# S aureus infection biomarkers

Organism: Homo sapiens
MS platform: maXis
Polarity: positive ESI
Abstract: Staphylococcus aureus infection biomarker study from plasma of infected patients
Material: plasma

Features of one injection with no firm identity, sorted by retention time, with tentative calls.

{"title": 1, "precursor": 456.3306, "retention_time_s": 325, "moz": [456.3282,379.2499,361.2402,278.2150,277.2163,241.1979,231.2106,175.1496,163.1479,162.1104,149.1310,147.1169,144.0981,135.1140,133.1021,109.1011,107.0866,85.0299], "i": [10000,1670,1329,815,5713,981,916,837,972,854,1487,1407,1809,1879,1125,881,1970,1172], "label": ["C25H46NO6+ (precursor)","C22H35O5+ loss of C3H11NO","C22H33O4+ loss of C3H13NO2","","C18H29O2+ loss of C7H17NO4","","C17H27+","C13H19+","C12H19+","C7H16NO3+","C11H17+","C11H15+","","","C10H13+","C8H13+","C8H11+","C4H5O2+"]}
Interpretation: Best ion formula, uncertain: C25H46NO6+.

{"title": 2, "precursor": 393.2866, "retention_time_s": 328, "moz": [378.2628,377.2603,376.2578,358.2466,303.1887,302.1854,294.1858,293.1848,292.2003,275.1765,209.1271], "i": [267,2242,10000,253,341,1343,203,1110,1072,327,570], "label": ["","","C21H34N3O3+ loss of NH3","","","","","C16H25N2O3+ loss of C5H12N2","C16H26N3O2+ loss of C5H11NO","","C11H17N2O2+ loss of C10H20N2O"]}
Interpretation: Tentatively CC(C)(C)C(=O)Nc1cc(NC(=O)C(C)(C)C)cc(NC(=O)C(C)(C)C)c1 (C21H33N3O3, [M+NH4]+).
Candidates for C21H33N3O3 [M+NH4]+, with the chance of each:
- CC(C)(C)C(=O)Nc1cc(NC(=O)C(C)(C)C)cc(NC(=O)C(C)(C)C)c1, p=0.67
- N-[3,5-bis(2-methylbutanoylamino)phenyl]-2-methylbutanamide, CCC(C)C(=O)Nc1cc(NC(=O)C(C)CC)cc(NC(=O)C(C)CC)c1, p=0.05
- other, p=0.28

{"title": 3, "precursor": 376.2586, "retention_time_s": 329, "moz": [376.2581,358.2460,343.2259,303.1891,302.1844,293.1875,292.2021,276.1774,275.1743,274.1892,262.2546,219.1149,218.1283,210.1264,209.1282,208.1457,126.0536,125.0719], "i": [10000,475,264,786,4775,2401,3911,295,1921,279,260,552,1862,596,3694,890,493,447], "label": ["C21H34N3O3+ (precursor)","C21H32N3O2+ loss of H2O","","","C17H24N3O2+ loss of C4H10O","","","","C16H23N2O2+ from *c1cc(NC(=O)C(C)(C)C)cc(NC(=O)C(C)(C)C)c1","C16H24N3O+ loss of C5H10O2","C18H32N+ loss of C3H2N2O3","C12H15N2O2+ loss of C9H19NO","C12H16N3O+ loss of C9H18O2","","C11H17N2O2+ loss of C10H17NO","","C6H8NO2+","C6H9N2O+"]}
Interpretation: [M+H]+ of C21H33N3O3, probably CC(C)(C)C(=O)Nc1cc(NC(=O)C(C)(C)C)cc(NC(=O)C(C)(C)C)c1. Class: Benzene and substituted derivatives.
Candidates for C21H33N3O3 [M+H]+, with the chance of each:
- CC(C)(C)C(=O)Nc1cc(NC(=O)C(C)(C)C)cc(NC(=O)C(C)(C)C)c1, p=0.70
- other, p=0.30

{"title": 4, "precursor": 458.3467, "retention_time_s": 341, "moz": [458.3470,381.2660,354.2656,353.2589,316.2577,315.2520,297.2402,279.2268,261.2237,251.2361,233.2249,153.1279,144.1004,135.1154,109.1000,107.0857,93.0674,85.0280], "i": [10000,898,905,829,1414,3870,1821,854,986,2261,3003,842,2236,1105,1997,854,880,5767], "label": ["C25H48NO6+ (precursor)","C22H37O5+ loss of C3H11NO","C20H36NO4+ loss of C5H12O2","","","C18H35O4+ loss of C7H13NO2","C18H33O3+ loss of C7H15NO3","","","C17H31O+","C17H29+","C10H17O+","C7H14NO2+","C10H15+","C8H13+","C8H11+","","C4H5O2+"]}
Interpretation: A weak lead: CAR 18:1;O2, C25H47NO6, [M+H]+.

{"title": 5, "precursor": 370.2923, "retention_time_s": 349, "moz": [370.2960,311.2233,311.1857,209.1871,191.1789,149.1299,145.1053,144.1003,136.0744,135.1175,129.0796,121.1015,109.1021,107.0866,97.0670,93.0694,85.0280,73.0312], "i": [5664,1959,426,624,2900,1263,967,4460,473,1289,811,1008,546,738,1326,748,10000,426], "label": ["C21H40NO4+ (precursor)","C18H31O4+ loss of C3H9N","","","C14H23+ loss of C7H17NO4","","","C7H14NO2+","C8H10NO+","C10H15+","","C9H13+","C8H13+","C8H11+","","C7H9+","C4H5O2+",""]}
Interpretation: A weak lead: CAR 14:1, C21H40NO4, [M]+.

{"title": 6, "precursor": 370.2961, "retention_time_s": 350, "moz": [370.2915,311.2175,271.1462,269.2648,268.2635,226.9341,221.9690,211.2049,209.1898,191.1772,149.1308,144.0987,139.1114,121.0974,109.0953,93.0469,86.0309,85.0277], "i": [4297,662,489,1597,10000,656,477,947,727,852,876,1078,524,614,572,679,804,8018], "label": ["C21H40NO4+ (precursor)","C18H31O4+ loss of C3H9N","","","C17H34NO+ loss of C4H6O3","","","C14H27O+ loss of C7H13NO3","C14H25O+ loss of C7H15NO3","C14H23+ loss of C7H17NO4","C11H17+","","C9H15O+","","","","","C4H5O2+"]}
Interpretation: Best ion formula, uncertain: C21H40NO4+. A better scan would help confirm this.

{"title": 7, "precursor": 315.1799, "retention_time_s": 351, "moz": [268.2591,167.0340,157.0511,140.0412,139.0412,126.0283,125.0240,121.0297,111.0436,97.0295,95.0486], "i": [551,3257,204,315,1141,700,10000,213,564,384,324], "label": ["","C8H7O4+ loss of C8H20O2","","","","","C6H5O3+ loss of C10H22O3","","C6H7O2+","",""]}
Interpretation: Best ion formula, uncertain: C16H27O6+.

{"title": 8, "precursor": 564.3083, "retention_time_s": 364, "moz": [564.3093,507.2512,506.2278,505.2316,461.2108,381.2344,359.2572,184.0731,146.9794,146.9460,105.0697,104.1055,86.0809], "i": [800,674,2104,10000,1394,980,870,2209,3354,520,490,4783,420], "label": ["C28H48NNaO7P+ (precursor)","C25H41NaO7P+ loss of C3H7N","C24H38NNaO7P+ loss of C4H10","C25H39NaO7P+ loss of C3H9N","C23H35NaO6P+ loss of C5H13NO","","","","","","C8H9+","C5H14NO+",""]}
Interpretation: Probably LPC 20:5, C28H48NO7P, as [M+Na]+.

{"title": 9, "precursor": 597.3024, "retention_time_s": 366, "moz": [338.2747,337.2729,337.2270,335.0750,319.2559,317.0533,263.2331,245.2279,175.1476,173.0204,155.0089,149.1298,147.1143,135.1181,121.1003,107.0902,104.1075,98.9822], "i": [2483,10000,369,635,410,423,418,366,353,342,1989,445,342,412,537,358,551,803], "label": ["","C21H37O3+","","C9H20O11P+","","","","","","","C3H8O5P+","","","C10H15+","C9H13+","","","H4O4P+"]}
Interpretation: A weak lead: LPI 18:2, C27H49O12P, [M+H]+.

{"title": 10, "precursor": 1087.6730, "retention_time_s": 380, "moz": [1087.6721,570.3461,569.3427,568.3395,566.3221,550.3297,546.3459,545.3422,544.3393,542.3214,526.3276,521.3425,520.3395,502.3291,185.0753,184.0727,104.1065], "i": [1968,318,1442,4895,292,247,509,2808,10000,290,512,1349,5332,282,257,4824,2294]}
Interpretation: The ion is C56H101N2O14P2+. A better scan would help confirm this. Some main peaks are unassigned, so the spectrum may be mixed.

{"title": 11, "precursor": 544.3402, "retention_time_s": 381, "moz": [544.3397,526.3298,483.2477,258.1101,185.0759,184.0731,124.9995,104.1067,86.0964], "i": [1005,315,441,225,569,10000,521,1716,212], "label": ["C28H51NO7P+ (precursor)","","","","","C5H15NO4P+","C2H6O4P+","C5H14NO+",""]}
Interpretation: A weak lead: LPC 20:4, C28H50NO7P, [M+H]+.

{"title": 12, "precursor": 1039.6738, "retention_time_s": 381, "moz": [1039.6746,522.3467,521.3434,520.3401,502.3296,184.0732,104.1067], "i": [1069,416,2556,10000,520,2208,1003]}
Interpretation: Best ion formula, uncertain: C52H101N2O14P2+. A better scan would help confirm this. Some main peaks are unassigned, so the spectrum may be mixed.

{"title": 13, "precursor": 568.3402, "retention_time_s": 382, "moz": [568.3398,508.2527,507.2482,185.0764,184.0731,146.9815,124.9992,104.1067,86.0957], "i": [645,426,1434,510,10000,461,547,1938,234], "label": ["C30H51NO7P+ (precursor)","","","","C5H15NO4P+","","C2H6O4P+","C5H14NO+",""]}
Interpretation: Probably LPC 22:6, C30H50NO7P, as [M+H]+.

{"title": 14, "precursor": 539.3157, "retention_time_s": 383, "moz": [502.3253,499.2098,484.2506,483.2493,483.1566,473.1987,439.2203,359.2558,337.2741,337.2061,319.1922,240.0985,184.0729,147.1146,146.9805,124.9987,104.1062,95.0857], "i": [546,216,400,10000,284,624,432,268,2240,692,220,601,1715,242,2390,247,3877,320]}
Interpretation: Best ion formula, uncertain: C27H48NaO9+. This ion alone may not settle the call. Some main peaks are unassigned, so the spectrum may be mixed.

{"title": 15, "precursor": 454.2939, "retention_time_s": 386, "moz": [315.2793,314.2771,313.2735,283.2830,282.2800,239.2375,173.0192,155.0103,109.1000,98.9842], "i": [226,1993,10000,431,2017,330,200,412,226,417], "label": ["","","C19H37O3+ loss of C2H8NO4P","","C18H36NO+ loss of C3H9O6P","","","C3H8O5P+","","H4O4P+"]}
Interpretation: Probably LPE 16:0, C21H44NO7P, as [M+H]+.

{"title": 16, "precursor": 520.3411, "retention_time_s": 387, "moz": [520.3401,502.3312,460.2554,459.2491,314.2763,313.2721,258.1099,185.0760,184.0723,146.9802,124.9967,104.1053], "i": [752,312,221,609,525,1682,222,757,10000,1318,514,1290], "label": ["C26H51NO7P+ (precursor)","","","","","C19H37O3+","","","C5H15NO4P+","","","C5H14NO+"]}
Interpretation: A weak lead: LPC 18:2, C26H50NO7P, [M+H]+.

{"title": 17, "precursor": 424.3436, "retention_time_s": 391, "moz": [424.3432,369.2077,343.1935,263.2385,239.1270,216.9790,190.9664,184.0743,161.1341,153.1276,147.1166,145.1040,144.1015,133.1021,125.0003,123.1200,95.0870,85.0290], "i": [10000,746,720,778,466,755,537,791,711,524,547,582,3115,1026,515,631,626,6152], "label": ["C25H46NO4+ (precursor)","","","C18H31O+ loss of C7H15NO3","C13H19O4+ loss of C12H27N","","","","C12H17+","C10H17O+","C11H15+","","C7H14NO2+","C10H13+","","","C7H11+","C4H5O2+"]}
Interpretation: Best ion formula, uncertain: C25H46NO4+. A better scan would help confirm this.

{"title": 18, "precursor": 518.3241, "retention_time_s": 392, "moz": [518.3264,478.3331,461.2488,460.2533,459.2504,415.2271,314.2782,313.2741,216.9789,184.0740,176.9909,146.9820,124.9977,105.1087,104.1073,86.0966], "i": [1111,368,228,2064,10000,271,685,2109,389,6816,213,2391,419,202,4333,427], "label": ["C24H50NNaO7P+ (precursor)","","","","C21H41NaO7P+ loss of C3H9N","","","C19H37O3+","","","","","","","C5H14NO+","C5H12N+"]}
Interpretation: Probably LPC 16:0, C24H50NO7P, as [M+Na]+.

{"title": 19, "precursor": 546.3590, "retention_time_s": 394, "moz": [546.3584,528.3482,258.1113,185.0774,184.0739,125.0000,104.1073,86.0968], "i": [1032,309,250,553,10000,465,1602,206], "label": ["C28H53NO7P+ (precursor)","","","","","C2H6O4P+","C5H14NO+",""]}
Interpretation: Probably LPC 20:3, C28H52NO7P, as [M+H]+.

{"title": 20, "precursor": 544.3413, "retention_time_s": 402, "moz": [544.3430,486.2701,485.2691,340.2944,339.2927,258.1134,185.0775,184.0743,146.9819,125.0005,104.1072,86.0969], "i": [681,1335,5439,277,1335,377,339,10000,1316,535,2710,303], "label": ["","","","","","","","","C2H5NaO4P+","","C5H14NO+",""]}
Interpretation: Best ion formula, uncertain: C26H52NNaO7P+.

{"title": 21, "precursor": 366.3386, "retention_time_s": 403, "moz": [366.3371,308.2676,307.2646,231.0948,184.0720,135.1201,121.0982,119.0846,109.1009,105.0737,95.0861], "i": [607,3086,10000,471,587,445,658,567,1002,415,577], "label": ["C23H44NO2+ (precursor)","","C20H35O2+ loss of C3H9N","","","","","C9H11+","C8H13+","","C7H11+"]}
Interpretation: C23H44NO2+; most likely C23H44NO2 as [M]+. No structure assigned. A better scan would help confirm this.

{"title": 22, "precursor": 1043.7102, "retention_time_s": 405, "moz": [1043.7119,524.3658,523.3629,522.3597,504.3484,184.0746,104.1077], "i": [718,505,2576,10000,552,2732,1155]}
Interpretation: The ion is C52H105N2O14P2+. Some main peaks are unassigned, so the spectrum may be mixed.

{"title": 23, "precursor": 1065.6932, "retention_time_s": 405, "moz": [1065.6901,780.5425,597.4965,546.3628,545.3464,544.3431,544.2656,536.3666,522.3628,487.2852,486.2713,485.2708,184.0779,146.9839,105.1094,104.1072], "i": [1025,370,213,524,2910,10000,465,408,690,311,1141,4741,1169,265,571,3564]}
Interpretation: The ion is C52H104N2NaO14P2+. Some main peaks are unassigned, so the spectrum may be mixed.

{"title": 24, "precursor": 780.5569, "retention_time_s": 407, "moz": [780.5555,722.4892,721.4855,598.4948,597.4913,576.5108,575.5060,502.3335,478.3354,465.2299,185.0775,184.0745,146.9822,104.1080,86.0974], "i": [1442,819,1428,950,2050,545,858,237,212,312,488,10000,3579,553,208], "label": ["C42H80NNaO8P+ (precursor)","","","","","","","","","","","","","C5H14NO+",""]}
Interpretation: Best ion formula, uncertain: C42H80NNaO8P+. Class: Glycerophospholipids.

{"title": 25, "precursor": 502.3293, "retention_time_s": 407, "moz": [478.3309,446.2745,445.2721,444.2604,443.2552,337.2024,330.8818,184.0756,146.9816,104.1069,86.0970], "i": [626,1797,9868,2874,10000,1689,546,1390,2649,5005,732], "label": ["","","","","C21H41NaO6P+ loss of C3H9N","","","","C2H5NaO4P+","C5H14NO+","C5H12N+"]}
Interpretation: C24H50NNaO6P+; most likely C24H50NO6P as [M+Na]+. No structure assigned. Class: Glycerophospholipids.
